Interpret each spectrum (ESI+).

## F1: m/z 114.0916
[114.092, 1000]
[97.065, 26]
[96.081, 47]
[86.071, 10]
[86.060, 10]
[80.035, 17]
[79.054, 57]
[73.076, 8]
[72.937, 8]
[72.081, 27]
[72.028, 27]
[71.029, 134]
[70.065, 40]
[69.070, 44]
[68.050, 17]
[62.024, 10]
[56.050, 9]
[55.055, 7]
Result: Fragment formulas: 96.081 C6H10N+, 79.054 C6H7+, 70.065 C4H8N+, 69.070 C5H9+. Composition C6H12NO+; not identified further. Retention time: 5.3 min.

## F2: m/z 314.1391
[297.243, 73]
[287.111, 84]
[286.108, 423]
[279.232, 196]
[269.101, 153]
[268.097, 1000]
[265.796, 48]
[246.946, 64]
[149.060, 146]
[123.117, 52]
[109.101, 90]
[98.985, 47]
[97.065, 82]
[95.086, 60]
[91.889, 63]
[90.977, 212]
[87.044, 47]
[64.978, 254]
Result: Assigned ions: 286.108 C16H16NO4+, 268.097 C16H14NO3+, 149.060 C9H9O2+. [M+H]+ of C18H19NO4, probably Coumarin 314, CCOC(=O)c1cc2cc3c4c(c2oc1=O)CCCN4CCC3. Class: Coumarins and derivatives. Retention time: 5.3 min.
Structure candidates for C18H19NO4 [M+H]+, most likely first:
  Coumarin 314, CCOC(=O)c1cc2cc3c4c(c2oc1=O)CCCN4CCC3 0.83
  other 0.17

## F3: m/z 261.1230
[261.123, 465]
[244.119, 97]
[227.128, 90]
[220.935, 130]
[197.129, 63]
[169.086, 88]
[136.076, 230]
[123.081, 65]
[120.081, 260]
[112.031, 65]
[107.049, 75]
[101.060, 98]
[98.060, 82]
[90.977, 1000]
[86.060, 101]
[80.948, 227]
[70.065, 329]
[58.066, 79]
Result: Composition C14H17N2O3+; not identified further. Retention time: 5.4 min.

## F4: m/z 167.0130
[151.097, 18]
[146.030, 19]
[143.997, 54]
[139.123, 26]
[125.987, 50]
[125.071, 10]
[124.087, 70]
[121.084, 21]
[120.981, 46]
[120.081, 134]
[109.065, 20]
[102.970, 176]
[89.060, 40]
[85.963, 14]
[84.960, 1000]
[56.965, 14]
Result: Reads as calcium adduct ion (CaC5H7N2O2+). Retention time: 5.7 min.

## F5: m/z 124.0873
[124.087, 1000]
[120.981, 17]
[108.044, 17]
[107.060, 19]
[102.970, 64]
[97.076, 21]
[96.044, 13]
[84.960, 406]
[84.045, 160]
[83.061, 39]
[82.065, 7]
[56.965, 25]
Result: Tentative composition C6H10N3+. The call may need more than this one scan. Retention time: 5.5 min.

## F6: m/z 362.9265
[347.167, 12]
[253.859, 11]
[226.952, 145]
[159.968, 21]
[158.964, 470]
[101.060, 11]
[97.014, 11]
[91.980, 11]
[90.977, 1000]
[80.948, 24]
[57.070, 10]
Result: Reads as salt cluster ion (C5H5O10Na6+). Retention time: 5.5 min.

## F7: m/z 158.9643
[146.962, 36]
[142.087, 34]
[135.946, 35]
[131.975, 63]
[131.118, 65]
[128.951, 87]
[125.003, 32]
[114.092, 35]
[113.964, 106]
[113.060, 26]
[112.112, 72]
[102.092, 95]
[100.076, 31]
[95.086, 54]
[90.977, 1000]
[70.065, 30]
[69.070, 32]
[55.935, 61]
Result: Likely inorganic or metal-containing ion. Retention time: 5.6 min.

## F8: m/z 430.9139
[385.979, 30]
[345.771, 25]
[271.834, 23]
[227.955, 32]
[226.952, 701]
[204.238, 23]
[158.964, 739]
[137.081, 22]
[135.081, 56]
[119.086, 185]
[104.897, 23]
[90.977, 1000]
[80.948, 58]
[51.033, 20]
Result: Reads as salt cluster ion (C6H6O12Na7+). Retention time: 5.3 min.

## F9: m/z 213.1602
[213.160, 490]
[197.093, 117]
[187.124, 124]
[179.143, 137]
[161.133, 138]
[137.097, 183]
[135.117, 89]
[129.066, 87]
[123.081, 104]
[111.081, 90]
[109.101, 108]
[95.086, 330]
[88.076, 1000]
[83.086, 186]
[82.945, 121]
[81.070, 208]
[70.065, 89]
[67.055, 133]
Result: Ion C11H21N2O2+, likely [M+H]+ of C11H20N2O2; structure open. A better scan would help confirm this. Retention time: 5.3 min.

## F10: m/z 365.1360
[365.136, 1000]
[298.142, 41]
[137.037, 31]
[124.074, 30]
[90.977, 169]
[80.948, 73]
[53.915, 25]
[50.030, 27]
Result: Composition C20H22NaO5+; not identified further. This ion alone may not settle the call. Retention time: 5.6 min.

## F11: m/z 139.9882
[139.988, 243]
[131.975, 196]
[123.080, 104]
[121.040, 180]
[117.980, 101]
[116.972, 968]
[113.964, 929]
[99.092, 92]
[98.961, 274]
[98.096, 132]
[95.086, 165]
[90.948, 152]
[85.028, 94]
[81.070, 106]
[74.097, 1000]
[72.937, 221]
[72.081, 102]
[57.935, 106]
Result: Likely inorganic or metal-containing ion. A better scan would help confirm this. Retention time: 5.6 min.

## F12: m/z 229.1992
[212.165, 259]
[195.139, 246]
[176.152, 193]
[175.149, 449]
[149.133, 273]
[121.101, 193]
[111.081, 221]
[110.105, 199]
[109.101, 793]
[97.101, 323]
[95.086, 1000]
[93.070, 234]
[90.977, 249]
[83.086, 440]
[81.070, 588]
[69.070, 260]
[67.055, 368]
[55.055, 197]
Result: Composition C13H26NO2+; not identified further. What was isolated is the M+1 isotope of that ion. Retention time: 5.6 min.

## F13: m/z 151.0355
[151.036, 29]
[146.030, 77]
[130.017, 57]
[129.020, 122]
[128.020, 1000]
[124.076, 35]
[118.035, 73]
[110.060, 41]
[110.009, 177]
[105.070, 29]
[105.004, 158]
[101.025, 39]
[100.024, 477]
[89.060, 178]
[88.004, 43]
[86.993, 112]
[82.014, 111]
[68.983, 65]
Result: Reads as magnesium adduct ion (MgC5H7N2O2+). Retention time: 5.6 min.

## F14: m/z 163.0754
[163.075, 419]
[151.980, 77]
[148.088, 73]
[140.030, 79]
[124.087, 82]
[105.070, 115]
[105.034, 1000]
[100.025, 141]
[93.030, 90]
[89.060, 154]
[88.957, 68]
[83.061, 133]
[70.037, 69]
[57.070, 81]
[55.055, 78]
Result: Composition C10H11O2+; not identified further. A better scan would help confirm this. Retention time: 5.6 min.
Structure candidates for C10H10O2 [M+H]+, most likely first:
  Allyl benzoate, C=CCOC(=O)c1ccccc1 0.30
  Benzoylacetone, CC(=O)CC(=O)c1ccccc1 0.04
  other 0.66

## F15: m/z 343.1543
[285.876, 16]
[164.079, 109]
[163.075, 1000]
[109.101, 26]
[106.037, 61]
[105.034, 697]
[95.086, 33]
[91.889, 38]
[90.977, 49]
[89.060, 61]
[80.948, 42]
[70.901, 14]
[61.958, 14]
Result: [M+H]+ of C20H22O5; best candidate, uncertain: Di(propylene glycol) dibenzoate, CC(COCC(C)OC(=O)c1ccccc1)OC(=O)c1ccccc1. Class: Benzene and substituted derivatives. Retention time: 5.6 min.
Structure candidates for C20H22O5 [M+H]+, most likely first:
  Di(propylene glycol) dibenzoate, CC(COCC(C)OC(=O)c1ccccc1)OC(=O)c1ccccc1 0.60
  2-(2-benzoyloxypropoxy)propyl benzoate, CC(COC(=O)c1ccccc1)OCC(C)OC(=O)c1ccccc1 0.11
  3-(3-benzoyloxypropoxy)propyl benzoate, O=C(OCCCOCCCOC(=O)c1ccccc1)c1ccccc1 0.10
  2-(1-benzoyloxypropan-2-yloxy)propyl benzoate, CC(COC(=O)c1ccccc1)OC(C)COC(=O)c1ccccc1 0.09
  other 0.10

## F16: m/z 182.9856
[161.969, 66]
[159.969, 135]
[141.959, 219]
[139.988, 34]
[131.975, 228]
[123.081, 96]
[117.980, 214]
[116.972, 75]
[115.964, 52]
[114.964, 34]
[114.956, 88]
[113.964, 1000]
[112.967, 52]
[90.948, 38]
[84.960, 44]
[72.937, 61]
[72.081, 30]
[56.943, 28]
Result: Likely inorganic or metal-containing ion. Retention time: 5.7 min.

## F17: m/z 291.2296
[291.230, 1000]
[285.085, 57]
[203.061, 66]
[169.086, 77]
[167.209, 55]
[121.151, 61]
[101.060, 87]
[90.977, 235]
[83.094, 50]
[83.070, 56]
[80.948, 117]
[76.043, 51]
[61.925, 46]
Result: Composition C17H32NaO2+; not identified further. This ion alone may not settle the call. Retention time: 5.7 min.

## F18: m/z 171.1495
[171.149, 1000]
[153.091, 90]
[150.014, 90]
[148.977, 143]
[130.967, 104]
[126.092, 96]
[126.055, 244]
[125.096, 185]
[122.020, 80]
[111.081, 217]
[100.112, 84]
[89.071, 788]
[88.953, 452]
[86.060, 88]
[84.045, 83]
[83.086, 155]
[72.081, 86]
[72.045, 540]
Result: Ion C9H19N2O+, likely [M+H]+ of C9H18N2O; structure open. Retention time: 5.4 min.

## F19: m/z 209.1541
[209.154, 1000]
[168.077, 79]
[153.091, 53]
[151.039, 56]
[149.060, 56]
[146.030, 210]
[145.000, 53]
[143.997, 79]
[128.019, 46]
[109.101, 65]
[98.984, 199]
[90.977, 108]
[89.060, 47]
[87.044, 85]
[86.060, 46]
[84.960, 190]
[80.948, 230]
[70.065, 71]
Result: Precursor loses C4H8 to 153.091. Small ions: 153.091 C9H13O2+, 109.101 C8H13+, 89.060 C4H9O2+, 87.044 C4H7O2+. Retention time: 5.4 min.

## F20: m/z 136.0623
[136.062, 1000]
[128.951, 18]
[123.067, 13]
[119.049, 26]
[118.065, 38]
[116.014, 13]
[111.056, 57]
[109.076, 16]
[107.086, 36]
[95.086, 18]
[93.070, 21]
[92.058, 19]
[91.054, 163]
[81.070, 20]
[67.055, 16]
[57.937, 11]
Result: Tentative composition C5H6N5+. Retention time: 5.4 min.

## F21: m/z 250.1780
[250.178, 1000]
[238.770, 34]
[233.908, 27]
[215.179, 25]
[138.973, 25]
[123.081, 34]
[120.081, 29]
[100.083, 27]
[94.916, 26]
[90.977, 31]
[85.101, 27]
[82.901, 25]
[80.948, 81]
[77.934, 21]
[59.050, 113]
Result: Composition C13H25NNaO2+; not identified further. This ion alone may not settle the call. Retention time: 5.5 min.

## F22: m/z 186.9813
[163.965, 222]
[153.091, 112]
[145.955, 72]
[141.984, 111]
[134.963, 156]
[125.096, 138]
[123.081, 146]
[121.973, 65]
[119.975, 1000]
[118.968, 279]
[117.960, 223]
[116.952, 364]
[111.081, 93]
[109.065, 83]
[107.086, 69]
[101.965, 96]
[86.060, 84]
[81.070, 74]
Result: Likely inorganic or metal-containing ion. Retention time: 5.6 min.

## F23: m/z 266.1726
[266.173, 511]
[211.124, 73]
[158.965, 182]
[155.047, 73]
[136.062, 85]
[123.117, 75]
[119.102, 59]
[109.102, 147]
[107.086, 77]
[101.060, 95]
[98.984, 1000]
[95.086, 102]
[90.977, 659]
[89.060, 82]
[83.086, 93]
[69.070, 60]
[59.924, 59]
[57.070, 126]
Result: Ion C13H25NNaO3+, likely [M+Na]+ of C13H25NO3; structure open. Class: Fatty Acyls. This ion alone may not settle the call. Retention time: 5.6 min.

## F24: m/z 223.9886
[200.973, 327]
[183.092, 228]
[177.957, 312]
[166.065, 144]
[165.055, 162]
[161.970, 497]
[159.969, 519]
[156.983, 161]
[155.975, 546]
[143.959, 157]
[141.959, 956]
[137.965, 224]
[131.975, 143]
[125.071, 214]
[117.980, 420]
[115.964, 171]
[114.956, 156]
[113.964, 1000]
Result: Likely inorganic or metal-containing ion. Retention time: 5.5 min.

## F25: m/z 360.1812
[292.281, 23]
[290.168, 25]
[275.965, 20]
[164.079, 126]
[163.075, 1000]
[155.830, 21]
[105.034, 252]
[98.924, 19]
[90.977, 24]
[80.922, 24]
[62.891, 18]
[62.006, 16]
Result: Tentative composition C20H26NO5+. This ion alone may not settle the call. Retention time: 5.6 min.
